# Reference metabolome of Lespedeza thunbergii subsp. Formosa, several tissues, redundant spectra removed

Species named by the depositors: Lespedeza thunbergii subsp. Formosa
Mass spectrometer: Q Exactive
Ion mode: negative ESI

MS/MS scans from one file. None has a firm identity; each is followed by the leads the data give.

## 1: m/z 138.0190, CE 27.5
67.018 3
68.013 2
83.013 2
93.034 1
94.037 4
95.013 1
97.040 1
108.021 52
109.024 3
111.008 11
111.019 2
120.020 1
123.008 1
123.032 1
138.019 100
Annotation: Mass differences fit HCN to 111.008. Fragments with one fitting formula: 108.021 C4H2N3O-.

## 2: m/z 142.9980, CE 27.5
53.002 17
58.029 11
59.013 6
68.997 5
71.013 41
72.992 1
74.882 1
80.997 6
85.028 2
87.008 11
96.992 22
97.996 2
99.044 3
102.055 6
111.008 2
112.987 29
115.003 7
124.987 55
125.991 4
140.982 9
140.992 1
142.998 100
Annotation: Mass differences fit H2O to 124.987, CO to 115.003, CH2O to 112.987, CH2O2 to 96.992.

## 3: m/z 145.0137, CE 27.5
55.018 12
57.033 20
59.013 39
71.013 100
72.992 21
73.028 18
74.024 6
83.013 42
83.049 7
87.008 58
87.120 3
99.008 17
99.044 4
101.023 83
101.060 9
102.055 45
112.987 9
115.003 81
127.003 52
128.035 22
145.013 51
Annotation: Best ion formula, uncertain: C5H5O5-. This spectrum alone may not be enough to confirm it.

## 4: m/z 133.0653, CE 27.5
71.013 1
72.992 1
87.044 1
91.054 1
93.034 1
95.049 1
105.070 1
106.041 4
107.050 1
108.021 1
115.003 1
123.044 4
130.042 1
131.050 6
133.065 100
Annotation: Mass differences fit CO to 105.070, C2H2O to 91.054. Fragments with one fitting formula: 106.041 C5H4N3-.

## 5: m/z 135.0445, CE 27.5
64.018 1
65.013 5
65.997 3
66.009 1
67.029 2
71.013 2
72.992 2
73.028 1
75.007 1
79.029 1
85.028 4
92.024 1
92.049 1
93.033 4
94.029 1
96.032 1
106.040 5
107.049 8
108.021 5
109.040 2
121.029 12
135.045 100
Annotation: Mass differences fit CO to 107.049, C2H2O to 93.033. Fragments with one fitting formula: 108.021 C4H2N3O-.

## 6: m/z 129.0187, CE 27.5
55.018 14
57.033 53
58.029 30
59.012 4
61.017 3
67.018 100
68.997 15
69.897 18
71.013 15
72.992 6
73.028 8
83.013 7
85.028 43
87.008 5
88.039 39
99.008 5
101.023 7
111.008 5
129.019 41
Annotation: Best ion formula, uncertain: C5H5O4-. This spectrum alone may not be enough to confirm it.

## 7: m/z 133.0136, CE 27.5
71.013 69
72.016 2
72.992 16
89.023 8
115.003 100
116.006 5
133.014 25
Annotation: Mass differences fit H2O to 115.003, C2H4O2 to 72.992.

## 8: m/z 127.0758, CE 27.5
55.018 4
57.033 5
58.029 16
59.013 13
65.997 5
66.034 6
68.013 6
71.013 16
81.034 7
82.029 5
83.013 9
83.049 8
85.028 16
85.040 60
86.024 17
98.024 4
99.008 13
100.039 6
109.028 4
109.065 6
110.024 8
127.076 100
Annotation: Mass differences fit C3H6 to 85.028, C2H6O to 81.034, C4H8 to 71.013, C5H8 to 59.013.

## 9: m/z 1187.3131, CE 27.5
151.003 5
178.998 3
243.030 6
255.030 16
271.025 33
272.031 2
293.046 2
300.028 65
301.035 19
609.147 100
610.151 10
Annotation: Ion formula C54H59O30-; adduct and structure open. Confidence 0.96.
Annotated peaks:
243.030 = C13H7O5-
300.028 = C15H8O7-•
301.035 = C15H9O7-

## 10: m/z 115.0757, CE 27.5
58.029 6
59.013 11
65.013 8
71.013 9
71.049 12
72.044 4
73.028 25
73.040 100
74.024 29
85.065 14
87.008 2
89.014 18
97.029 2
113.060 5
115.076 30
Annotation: Mass differences fit CH2O to 85.065, C3H6 to 73.028, C4H8 to 59.013.

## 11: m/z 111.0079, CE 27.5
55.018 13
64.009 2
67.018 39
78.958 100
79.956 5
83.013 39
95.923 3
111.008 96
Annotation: Mass differences fit CO to 83.013, CO2 to 67.018.

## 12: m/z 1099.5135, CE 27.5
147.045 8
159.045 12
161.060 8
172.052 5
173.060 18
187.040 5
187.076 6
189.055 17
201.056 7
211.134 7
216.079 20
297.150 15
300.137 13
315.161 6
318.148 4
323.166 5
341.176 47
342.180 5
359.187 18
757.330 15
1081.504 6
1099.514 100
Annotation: Best ion formula, uncertain: C59H71N8O13-. Confidence 0.57.
Annotated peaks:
147.045 = C9H7O2-
159.045 = C10H7O2-
161.060 = C10H9O2-
172.052 = C9H6N3O-
173.060 = C11H9O2-
187.040 = C11H7O3-
187.076 = C12H11O2-
189.055 = C11H9O3-
201.056 = C12H9O3-
211.134 = C12H19O3-
297.150 = C19H21O3-
300.137 = C18H20O4-•
315.161 = C19H23O4-
318.148 = C17H16N7-
323.166 = C21H23O3-
1081.504 = C59H69N8O12-
1099.514 = C59H71N8O13- (precursor)
